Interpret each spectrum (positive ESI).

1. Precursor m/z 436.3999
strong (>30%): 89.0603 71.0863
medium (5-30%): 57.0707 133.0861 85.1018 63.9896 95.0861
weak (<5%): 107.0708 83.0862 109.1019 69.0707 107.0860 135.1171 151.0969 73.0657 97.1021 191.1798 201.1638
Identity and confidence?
By mass alone: 133.0861 C6H13O3+, 95.0861 C7H11+, 89.0603 C4H9O2+, 85.1018 C6H13+. Commonly read as 133.0861 (polyethylene glycol unit), 89.0603 (polyethylene glycol unit), though other structures fit. RT 8.2 min.

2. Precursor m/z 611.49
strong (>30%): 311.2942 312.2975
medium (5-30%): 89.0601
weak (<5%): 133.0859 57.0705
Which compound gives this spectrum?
Ion formula probably C32H68NO9+. The selected precursor is its M+1 isotope peak. (p = 0.53). RT 8.3 min.

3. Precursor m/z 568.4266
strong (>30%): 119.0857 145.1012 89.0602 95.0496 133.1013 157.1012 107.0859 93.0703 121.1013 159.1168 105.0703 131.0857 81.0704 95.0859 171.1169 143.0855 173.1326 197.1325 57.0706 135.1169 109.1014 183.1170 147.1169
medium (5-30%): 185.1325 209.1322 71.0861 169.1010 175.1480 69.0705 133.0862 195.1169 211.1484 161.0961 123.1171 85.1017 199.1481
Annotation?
By mass alone: 173.1326 C13H17+, 171.1169 C13H15+, 169.1010 C13H13+, 161.0961 C11H13O+, 159.1168 C12H15+, 157.1012 C12H13+, 147.1169 C11H15+, 145.1012 C11H13+, 143.0855 C11H11+, 135.1169 C10H15+, 133.1013 C10H13+, 133.0862 C6H13O3+, 131.0857 C10H11+, 123.1171 C9H15+, 121.1013 C9H13+, 119.0857 C9H11+, 109.1014 C8H13+, 107.0859 C8H11+, 105.0703 C8H9+, 95.0859 C7H11+, 95.0496 C6H7O+, 93.0703 C7H9+, 89.0602 C4H9O2+, 85.1017 C6H13+, 81.0704 C6H9+, 71.0861 C5H11+, 69.0705 C5H9+. Commonly read as 133.0862 (polyethylene glycol unit), 89.0602 (polyethylene glycol unit), though other structures fit. RT 8.3 min.

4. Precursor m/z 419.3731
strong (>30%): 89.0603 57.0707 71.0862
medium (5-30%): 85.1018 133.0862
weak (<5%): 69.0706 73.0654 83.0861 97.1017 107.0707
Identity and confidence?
By mass alone: 133.0862 C6H13O3+, 89.0603 C4H9O2+, 85.1018 C6H13+, 71.0862 C5H11+. Commonly read as 89.0603 (polyethylene glycol unit), though other structures fit. RT 8.2 min.

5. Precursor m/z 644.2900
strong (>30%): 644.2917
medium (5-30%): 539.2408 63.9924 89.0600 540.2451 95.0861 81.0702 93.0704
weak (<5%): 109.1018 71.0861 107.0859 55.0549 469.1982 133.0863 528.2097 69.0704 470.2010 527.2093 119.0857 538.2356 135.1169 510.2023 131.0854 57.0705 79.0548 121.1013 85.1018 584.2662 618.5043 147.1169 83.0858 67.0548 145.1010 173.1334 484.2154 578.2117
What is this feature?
By mass alone: 173.1334 C13H17+, 147.1169 C11H15+, 145.1010 C11H13+, 135.1169 C10H15+, 133.0863 C6H13O3+, 131.0854 C10H11+, 121.1013 C9H13+, 119.0857 C9H11+, 109.1018 C8H13+, 107.0859 C8H11+, 95.0861 C7H11+, 93.0704 C7H9+, 89.0600 C4H9O2+, 85.1018 C6H13+, 83.0858 C6H11+, 81.0702 C6H9+, 79.0548 C6H7+, 71.0861 C5H11+, 69.0704 C5H9+, 67.0548 C5H7+, 57.0705 C4H9+. Commonly read as 89.0600 (polyethylene glycol unit), though other structures fit. RT 8.2 min.

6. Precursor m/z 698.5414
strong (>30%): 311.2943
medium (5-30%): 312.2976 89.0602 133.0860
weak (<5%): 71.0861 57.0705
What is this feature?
By mass alone: 133.0860 C6H13O3+, 89.0602 C4H9O2+. Commonly read as 89.0602 (polyethylene glycol unit), though other structures fit. RT 8.3 min.

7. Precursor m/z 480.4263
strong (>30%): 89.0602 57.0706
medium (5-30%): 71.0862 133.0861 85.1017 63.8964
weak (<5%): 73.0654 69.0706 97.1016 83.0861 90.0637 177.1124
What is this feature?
By mass alone: 133.0861 C6H13O3+, 89.0602 C4H9O2+, 85.1017 C6H13+, 71.0862 C5H11+. Commonly read as 133.0861 (polyethylene glycol unit), 89.0602 (polyethylene glycol unit), though other structures fit. RT 8.2 min.

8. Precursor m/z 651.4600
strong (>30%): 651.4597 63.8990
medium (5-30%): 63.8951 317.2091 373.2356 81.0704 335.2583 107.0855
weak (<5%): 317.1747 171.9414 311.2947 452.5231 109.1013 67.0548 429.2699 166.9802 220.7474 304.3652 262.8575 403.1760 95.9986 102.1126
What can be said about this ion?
By mass alone: 109.1013 C8H13+, 107.0855 C8H11+, 81.0704 C6H9+, 67.0548 C5H7+. RT 8.3 min.

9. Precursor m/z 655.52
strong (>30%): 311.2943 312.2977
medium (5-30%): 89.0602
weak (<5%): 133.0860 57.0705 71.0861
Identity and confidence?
Ion formula probably C34H72NO10+. The selected precursor is its M+1 isotope peak. (p = 0.54). RT 8.3 min.

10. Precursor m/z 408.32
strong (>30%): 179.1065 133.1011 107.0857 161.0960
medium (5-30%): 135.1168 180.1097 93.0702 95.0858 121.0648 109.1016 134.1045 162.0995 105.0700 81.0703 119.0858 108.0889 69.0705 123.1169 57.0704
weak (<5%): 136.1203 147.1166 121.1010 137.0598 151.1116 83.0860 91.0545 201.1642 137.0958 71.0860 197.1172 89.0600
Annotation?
By mass alone: 161.0960 C11H13O+, 135.1168 C10H15+, 133.1011 C10H13+, 123.1169 C9H15+, 121.0648 C8H9O+, 119.0858 C9H11+, 109.1016 C8H13+, 107.0857 C8H11+, 105.0700 C8H9+, 95.0858 C7H11+, 93.0702 C7H9+, 81.0703 C6H9+, 69.0705 C5H9+, 57.0704 C4H9+. RT 8.2 min.

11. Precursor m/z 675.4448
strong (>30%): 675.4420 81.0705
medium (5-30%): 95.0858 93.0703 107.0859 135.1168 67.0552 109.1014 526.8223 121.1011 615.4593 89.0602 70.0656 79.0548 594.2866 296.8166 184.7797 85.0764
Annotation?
By mass alone: 135.1168 C10H15+, 121.1011 C9H13+, 109.1014 C8H13+, 107.0859 C8H11+, 95.0858 C7H11+, 93.0703 C7H9+, 89.0602 C4H9O2+, 85.0764 C4H9N2+, 81.0705 C6H9+, 79.0548 C6H7+, 70.0656 C4H8N+. Commonly read as 89.0602 (polyethylene glycol unit), 70.0656 (proline immonium), though other structures fit. RT 8.3 min.

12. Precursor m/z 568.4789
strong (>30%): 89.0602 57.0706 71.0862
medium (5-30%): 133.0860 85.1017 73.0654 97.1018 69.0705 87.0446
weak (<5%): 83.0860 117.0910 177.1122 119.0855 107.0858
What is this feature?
By mass alone: 133.0860 C6H13O3+, 97.1018 C7H13+, 89.0602 C4H9O2+, 87.0446 C4H7O2+, 85.1017 C6H13+, 73.0654 C4H9O+, 71.0862 C5H11+, 69.0705 C5H9+. Commonly read as 133.0860 (polyethylene glycol unit), 89.0602 (polyethylene glycol unit), though other structures fit. RT 8.2 min.

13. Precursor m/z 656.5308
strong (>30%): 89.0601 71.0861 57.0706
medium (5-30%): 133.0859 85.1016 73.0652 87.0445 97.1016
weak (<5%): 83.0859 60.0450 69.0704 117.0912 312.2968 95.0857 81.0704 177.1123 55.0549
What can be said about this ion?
By mass alone: 133.0859 C6H13O3+, 97.1016 C7H13+, 89.0601 C4H9O2+, 87.0445 C4H7O2+, 85.1016 C6H13+, 73.0652 C4H9O+, 71.0861 C5H11+. Commonly read as 133.0859 (polyethylene glycol unit), 89.0601 (polyethylene glycol unit), though other structures fit. RT 8.3 min.

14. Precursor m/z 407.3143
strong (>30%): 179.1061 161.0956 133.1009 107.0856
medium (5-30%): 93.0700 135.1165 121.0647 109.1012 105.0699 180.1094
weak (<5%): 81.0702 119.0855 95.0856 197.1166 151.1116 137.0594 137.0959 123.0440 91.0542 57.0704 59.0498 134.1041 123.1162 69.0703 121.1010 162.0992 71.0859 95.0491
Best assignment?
By mass alone: 121.0647 C8H9O+, 109.1012 C8H13+, 107.0856 C8H11+, 105.0699 C8H9+, 93.0700 C7H9+. RT 8.2 min.

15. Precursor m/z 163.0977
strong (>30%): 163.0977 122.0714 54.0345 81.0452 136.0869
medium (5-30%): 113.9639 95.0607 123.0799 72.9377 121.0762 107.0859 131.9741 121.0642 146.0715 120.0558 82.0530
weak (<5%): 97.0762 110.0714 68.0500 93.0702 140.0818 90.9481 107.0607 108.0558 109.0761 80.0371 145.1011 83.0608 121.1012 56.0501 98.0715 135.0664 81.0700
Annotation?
By mass alone: 146.0715 C8H8N3+, 136.0869 C7H10N3+, 122.0714 C6H8N3+, 121.0762 C7H9N2+, 120.0558 C6H6N3+, 107.0859 C8H11+, 95.0607 C5H7N2+, 81.0452 C4H5N2+. RT 8.2 min.

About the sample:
Sample origin: Euphorbiaceae
Acquired on: Q-Exactive Plus
Preparation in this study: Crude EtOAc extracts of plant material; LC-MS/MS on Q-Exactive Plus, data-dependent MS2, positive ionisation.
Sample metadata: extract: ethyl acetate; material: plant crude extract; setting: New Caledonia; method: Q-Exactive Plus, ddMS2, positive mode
Data set: New Caledonian Euphorbiaceae part2
